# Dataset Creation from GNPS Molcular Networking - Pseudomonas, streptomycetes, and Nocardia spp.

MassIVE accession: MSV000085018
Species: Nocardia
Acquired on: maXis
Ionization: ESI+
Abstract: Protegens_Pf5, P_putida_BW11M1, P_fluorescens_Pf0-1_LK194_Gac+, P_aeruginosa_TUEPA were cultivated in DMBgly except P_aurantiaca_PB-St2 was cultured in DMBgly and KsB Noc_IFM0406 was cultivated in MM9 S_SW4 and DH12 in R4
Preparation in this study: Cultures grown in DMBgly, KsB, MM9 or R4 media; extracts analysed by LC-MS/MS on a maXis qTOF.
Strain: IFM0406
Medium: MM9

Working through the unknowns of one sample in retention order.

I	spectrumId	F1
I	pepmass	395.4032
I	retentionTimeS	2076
(58.065,156) <C3H8N+>
(84.081,999) <C5H10N+>
(123.117,520) <C9H15+>
(239.237,42) <C16H31O+>
(256.264,340) <C16H34NO+>
(322.310,267) <C21H40NO+ (C4H11N lost)>
(323.315,105)
(376.259,216)
(377.262,100)
(378.376,208) <C25H48NO+ (NH3 lost)>
(393.225,46)
(395.401,360) <C25H51N2O+ precursor>
END
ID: [M+H]+ of C25H50N2O; a weak lead is N-(2,2,6,6-tetramethylpiperidin-4-yl)hexadecanamide, CCCCCCCCCCCCCCCC(=O)NC1CC(C)(C)NC(C)(C)C1 or something close to it.
Chance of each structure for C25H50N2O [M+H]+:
  N-(2,2,6,6-tetramethylpiperidin-4-yl)hexadecanamide, CCCCCCCCCCCCCCCC(=O)NC1CC(C)(C)NC(C)(C)C1 (0.66)
  other (0.34)

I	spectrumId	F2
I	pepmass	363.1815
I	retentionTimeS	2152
(123.118,44) <C9H15+>
(182.093,38)
(182.190,63)
(223.092,42)
(230.044,83)
(235.132,102) <C14H19O3+>
(275.075,40)
(275.163,65)
(293.176,70) <C17H25O4+ (CH3NaO2 lost)>
(307.117,491) <C14H20NaO6+ (C4H8 lost)>
(307.148,41)
(308.118,72)
(323.148,79)
(325.153,45)
(347.219,263)
(348.224,120)
(361.221,55)
(363.178,999) <C18H28NaO6+ precursor>
END
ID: Ion formula probably C18H28NaO6+.

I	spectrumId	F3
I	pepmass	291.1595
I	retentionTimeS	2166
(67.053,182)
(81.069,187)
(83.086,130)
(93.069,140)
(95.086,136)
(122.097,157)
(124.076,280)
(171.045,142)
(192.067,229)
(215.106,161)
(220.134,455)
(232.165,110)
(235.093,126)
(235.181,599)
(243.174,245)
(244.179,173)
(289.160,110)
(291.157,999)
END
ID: Ion formula probably C15H24NaO4+.

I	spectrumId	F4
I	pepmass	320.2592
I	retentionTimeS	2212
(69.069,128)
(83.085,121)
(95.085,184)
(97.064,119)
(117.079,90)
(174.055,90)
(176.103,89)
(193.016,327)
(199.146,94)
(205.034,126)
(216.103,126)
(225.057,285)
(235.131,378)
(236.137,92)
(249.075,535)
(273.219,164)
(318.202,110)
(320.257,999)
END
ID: By mass alone: 95.085 C7H11+, 83.085 C6H11+, 69.069 C5H9+.

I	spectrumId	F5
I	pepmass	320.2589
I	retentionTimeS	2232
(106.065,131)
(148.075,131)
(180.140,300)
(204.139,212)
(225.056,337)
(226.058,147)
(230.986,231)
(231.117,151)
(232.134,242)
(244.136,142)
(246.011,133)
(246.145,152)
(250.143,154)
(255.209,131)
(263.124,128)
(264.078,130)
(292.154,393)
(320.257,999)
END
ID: By mass alone: 106.065 C7H8N+.

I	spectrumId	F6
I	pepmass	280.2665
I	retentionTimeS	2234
(67.054,498) <C5H7+>
(69.070,693) <C5H9+>
(79.054,171) <C6H7+>
(81.070,382) <C6H9+>
(83.086,501) <C6H11+>
(93.069,157) <C7H9+>
(95.049,502) <C6H7O+>
(95.086,999) <C7H11+>
(97.101,286) <C7H13+>
(99.081,223) <C6H11O+>
(100.076,154) <C5H10NO+>
(107.085,178) <C8H11+>
(109.101,518) <C8H13+>
(133.102,175) <C10H13+>
(201.046,473)
(219.058,313)
(241.177,662)
(242.181,155)
END
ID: Tentatively the lipid FA 18:2 amide (C18H33NO, [M+H]+). This scan alone may not settle the call.

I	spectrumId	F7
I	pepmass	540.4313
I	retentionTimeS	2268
(59.049,41) <C3H7O+>
(89.060,84)
(123.116,86) <C9H15+>
(283.264,209) <C18H35O2+>
(284.266,40)
(340.322,999) <C21H42NO2+>
(341.325,238)
(342.328,45)
(366.338,55) <C23H44NO2+>
(540.425,67) <C31H58NO6+ precursor>
END
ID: C31H58NO6+; most likely C31H57NO6 as [M+H]+. No structure assigned.
Chance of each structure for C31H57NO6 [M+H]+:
  CCCCCCCCCCCCCCCC(=O)OCCN1C(C)(C)CC(OC(=O)CCC(=O)O)CC1(C)C (in silico) (0.23)
  other (0.77)

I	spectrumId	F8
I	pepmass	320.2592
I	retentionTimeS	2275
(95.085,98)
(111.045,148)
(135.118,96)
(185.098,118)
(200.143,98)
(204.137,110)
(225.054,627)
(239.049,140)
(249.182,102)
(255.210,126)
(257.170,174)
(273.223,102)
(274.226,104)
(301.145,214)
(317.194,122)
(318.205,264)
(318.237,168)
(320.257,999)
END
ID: By mass alone: 111.045 C6H7O2+, 95.085 C7H11+.

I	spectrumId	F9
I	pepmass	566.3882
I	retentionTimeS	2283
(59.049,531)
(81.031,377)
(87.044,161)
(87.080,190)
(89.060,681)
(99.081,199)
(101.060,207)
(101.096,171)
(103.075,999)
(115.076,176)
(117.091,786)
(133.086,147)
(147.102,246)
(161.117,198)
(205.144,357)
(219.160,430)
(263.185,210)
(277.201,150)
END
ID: By mass alone: 89.060 C4H9O2+, 87.044 C4H7O2+, 59.049 C3H7O+. Possible markers: 89.060 (polyethylene glycol unit).

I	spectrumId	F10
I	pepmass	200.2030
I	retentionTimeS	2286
(57.069,28) <C4H9+>
(69.070,46) <C5H9+>
(71.049,29) <C4H7O+>
(71.086,113) <C5H11+>
(74.060,268) <C3H8NO+>
(83.086,72) <C6H11+>
(85.065,44) <C5H9O+>
(85.101,36) <C6H13+>
(86.060,38) <C4H8NO+>
(88.076,557) <C4H10NO+>
(93.069,31) <C7H9+>
(95.085,51) <C7H11+>
(97.101,39) <C7H13+>
(102.092,287) <C5H12NO+ (C7H14 lost)>
(103.094,32)
(107.085,33) <C8H11+ (C4H15NO lost)>
(116.106,105) <C6H14NO+ (C6H12 lost)>
(200.201,999) <C12H26NO+ precursor>
END
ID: [M+H]+ of C12H25NO; probably Dodecanamide, CCCCCCCCCCCC(N)=O or a near isomer.
Chance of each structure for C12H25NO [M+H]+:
  Dodecanamide, CCCCCCCCCCCC(N)=O (0.77)
  other (0.23)

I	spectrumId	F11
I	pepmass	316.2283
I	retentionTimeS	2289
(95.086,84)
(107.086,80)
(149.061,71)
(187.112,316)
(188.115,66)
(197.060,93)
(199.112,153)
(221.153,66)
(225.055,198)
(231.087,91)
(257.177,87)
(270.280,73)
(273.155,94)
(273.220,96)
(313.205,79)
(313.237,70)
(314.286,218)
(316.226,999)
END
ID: Composition C18H31NNaO2+; not identified further. This ion alone may not settle the call.

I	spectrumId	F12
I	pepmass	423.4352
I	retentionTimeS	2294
(58.065,220) <C3H8N+>
(81.069,61) <C6H9+>
(84.080,999) <C5H10N+>
(85.084,74)
(123.117,530) <C9H15+>
(124.121,77)
(218.082,91)
(230.155,72)
(284.297,343) <C18H38NO+>
(350.343,413) <C23H44NO+ (C4H11N lost)>
(351.343,77)
(406.402,128) <C27H52NO+ (NH3 lost)>
(407.413,56)
(423.432,424) <C27H55N2O+ precursor>
END
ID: [M+H]+ of C27H54N2O; a weak lead is N-(2,2,6,6-tetramethylpiperidin-4-yl)octadecanamide, CCCCCCCCCCCCCCCCCC(=O)NC1CC(C)(C)NC(C)(C)C1 or something close to it. Class: Fatty Acyls.
Chance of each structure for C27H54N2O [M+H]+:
  N-(2,2,6,6-tetramethylpiperidin-4-yl)octadecanamide, CCCCCCCCCCCCCCCCCC(=O)NC1CC(C)(C)NC(C)(C)C1 (0.69)
  other (0.31)

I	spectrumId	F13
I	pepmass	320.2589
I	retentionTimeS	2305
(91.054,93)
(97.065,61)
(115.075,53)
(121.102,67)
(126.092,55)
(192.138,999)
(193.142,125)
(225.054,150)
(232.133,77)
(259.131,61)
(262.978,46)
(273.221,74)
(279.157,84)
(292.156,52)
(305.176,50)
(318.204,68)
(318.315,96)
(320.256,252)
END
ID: By mass alone: 126.092 C7H12NO+, 121.102 C9H13+, 97.065 C6H9O+, 91.054 C7H7+.

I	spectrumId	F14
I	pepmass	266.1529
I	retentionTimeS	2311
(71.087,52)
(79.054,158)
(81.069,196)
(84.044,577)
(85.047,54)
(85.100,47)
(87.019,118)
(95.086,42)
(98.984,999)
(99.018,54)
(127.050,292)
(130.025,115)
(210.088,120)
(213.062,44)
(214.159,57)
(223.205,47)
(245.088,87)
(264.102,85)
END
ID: Precursor loses C4H8 to 210.088. By mass alone: 84.044 C4H6NO+, 81.069 C6H9+, 79.054 C6H7+, 71.087 C5H11+. Possible markers: 84.044 (glutamate or glutamine fragment).

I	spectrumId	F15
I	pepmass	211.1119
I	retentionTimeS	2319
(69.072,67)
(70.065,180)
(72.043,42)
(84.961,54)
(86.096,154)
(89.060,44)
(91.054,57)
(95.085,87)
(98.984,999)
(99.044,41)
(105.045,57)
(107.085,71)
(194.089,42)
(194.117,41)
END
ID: By mass alone: 86.096 C5H12N+. Possible markers: 86.096 (leucine or isoleucine immonium).

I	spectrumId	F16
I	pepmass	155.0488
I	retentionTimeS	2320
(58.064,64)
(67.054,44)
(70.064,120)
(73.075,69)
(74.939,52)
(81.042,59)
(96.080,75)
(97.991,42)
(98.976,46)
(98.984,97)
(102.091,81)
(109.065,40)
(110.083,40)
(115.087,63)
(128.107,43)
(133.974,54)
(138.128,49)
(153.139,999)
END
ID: By mass alone: 73.075 C3H9N2+, 58.064 C3H8N+.

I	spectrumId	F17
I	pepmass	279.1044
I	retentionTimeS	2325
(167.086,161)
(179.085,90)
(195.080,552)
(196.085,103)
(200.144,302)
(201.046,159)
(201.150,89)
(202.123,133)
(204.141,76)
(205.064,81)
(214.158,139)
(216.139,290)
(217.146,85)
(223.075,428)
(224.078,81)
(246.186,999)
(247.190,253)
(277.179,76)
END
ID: Ion formula probably C18H15O3+. Some main peaks are unassigned, so the spectrum may be mixed.

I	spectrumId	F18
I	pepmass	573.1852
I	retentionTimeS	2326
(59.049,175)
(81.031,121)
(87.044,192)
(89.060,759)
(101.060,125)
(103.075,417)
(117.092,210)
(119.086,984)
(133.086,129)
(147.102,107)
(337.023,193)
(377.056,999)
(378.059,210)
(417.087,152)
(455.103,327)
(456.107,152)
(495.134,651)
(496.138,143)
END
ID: Precursor loses C6H6 to 495.134. Formula candidates: C25H33O15+, score 0.50; C23H34NaO15+, score 0.15; C20H33N2O17+, score 0.12. Top candidate: [M+H]+ of C25H32O15. Assuming C25H33O15+: peaks explained: 495.134 C19H27O15+, 455.103 C16H23O15+, 417.087 C13H21O15+, 377.056 C10H17O15+, 337.023 C7H13O15+, 147.102 C7H15O3+, 133.086 C6H13O3+, 119.086 C9H11+, 117.092 C6H13O2+, 103.075 C5H11O2+, 101.060 C5H9O2+, 89.060 C4H9O2+, 87.044 C4H7O2+, 59.049 C3H7O+.

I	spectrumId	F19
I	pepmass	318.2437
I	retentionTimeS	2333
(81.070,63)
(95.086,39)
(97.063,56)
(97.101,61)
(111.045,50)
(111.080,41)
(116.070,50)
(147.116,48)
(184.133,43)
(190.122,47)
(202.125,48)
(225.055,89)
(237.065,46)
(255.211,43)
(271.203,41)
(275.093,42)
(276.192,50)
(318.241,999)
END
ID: Ion formula probably C18H33NNaO2+. This ion alone may not settle the call.

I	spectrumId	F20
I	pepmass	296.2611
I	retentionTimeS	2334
(67.054,411) <C5H7+>
(71.085,243) <C5H11+>
(81.070,657) <C6H9+>
(83.086,107) <C6H11+>
(85.065,208) <C5H9O+>
(85.101,119) <C6H13+>
(95.086,999) <C7H11+>
(99.080,213) <C6H11O+>
(109.101,433) <C8H13+>
(111.080,129) <C7H11O+>
(123.118,150) <C9H15+>
(127.111,128) <C8H15O+>
(177.163,143) <C13H21+>
(216.139,556)
(217.140,116)
(256.265,118)
(261.221,129) <C18H29O+ (H2O + NH3 lost)>
(279.235,151)
END
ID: Ion formula probably C18H34NO2+.

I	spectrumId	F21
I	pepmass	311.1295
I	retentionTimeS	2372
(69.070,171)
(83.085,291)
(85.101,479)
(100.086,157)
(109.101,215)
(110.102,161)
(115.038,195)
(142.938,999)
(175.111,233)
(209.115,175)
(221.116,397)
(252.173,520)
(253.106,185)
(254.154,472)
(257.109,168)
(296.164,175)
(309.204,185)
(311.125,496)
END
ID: By mass alone: 109.101 C8H13+, 100.086 C4H10N3+, 85.101 C6H13+, 83.085 C6H11+, 69.070 C5H9+.

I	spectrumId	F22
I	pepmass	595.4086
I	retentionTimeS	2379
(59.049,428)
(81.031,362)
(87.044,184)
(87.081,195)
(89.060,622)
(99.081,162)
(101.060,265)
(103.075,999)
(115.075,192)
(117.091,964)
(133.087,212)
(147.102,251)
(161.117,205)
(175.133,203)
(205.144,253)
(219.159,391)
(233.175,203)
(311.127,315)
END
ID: By mass alone: 89.060 C4H9O2+, 87.044 C4H7O2+, 59.049 C3H7O+. Possible markers: 89.060 (polyethylene glycol unit). Formula candidates: C30H59O11+, score 0.26.

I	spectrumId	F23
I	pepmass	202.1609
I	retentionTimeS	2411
(69.069,173) <C5H9+>
(71.048,80)
(81.070,109) <C6H9+>
(88.076,61)
(91.055,72) <C7H7+>
(97.102,72) <C7H13+>
(114.957,124)
(116.954,71)
(118.065,68) <C8H8N+ (C6H12 lost)>
(130.066,180) <C9H8N+ (C5H12 lost)>
(131.075,99)
(146.096,173) <C10H12N+ (C4H8 lost)>
(158.097,194) <C11H12N+ (C3H8 lost)>
(172.112,274) <C12H14N+ (C2H6 lost)>
(177.957,72)
(200.143,113)
(200.201,174)
(202.160,999) <C14H20N+ precursor>
END
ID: Ion formula probably C14H20N+.

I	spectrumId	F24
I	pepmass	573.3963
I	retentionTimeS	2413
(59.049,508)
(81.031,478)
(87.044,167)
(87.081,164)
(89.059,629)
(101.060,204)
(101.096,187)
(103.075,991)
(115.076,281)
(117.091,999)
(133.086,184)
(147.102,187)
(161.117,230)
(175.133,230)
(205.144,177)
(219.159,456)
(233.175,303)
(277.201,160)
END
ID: By mass alone: 89.059 C4H9O2+, 87.044 C4H7O2+, 59.049 C3H7O+. Possible markers: 89.059 (polyethylene glycol unit).

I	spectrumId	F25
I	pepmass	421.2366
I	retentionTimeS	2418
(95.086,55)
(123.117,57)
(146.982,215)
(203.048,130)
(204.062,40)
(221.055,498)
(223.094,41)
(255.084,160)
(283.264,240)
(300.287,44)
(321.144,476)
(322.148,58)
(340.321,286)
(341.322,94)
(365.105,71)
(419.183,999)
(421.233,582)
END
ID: Composition C18H39NaO7P+; not identified further.
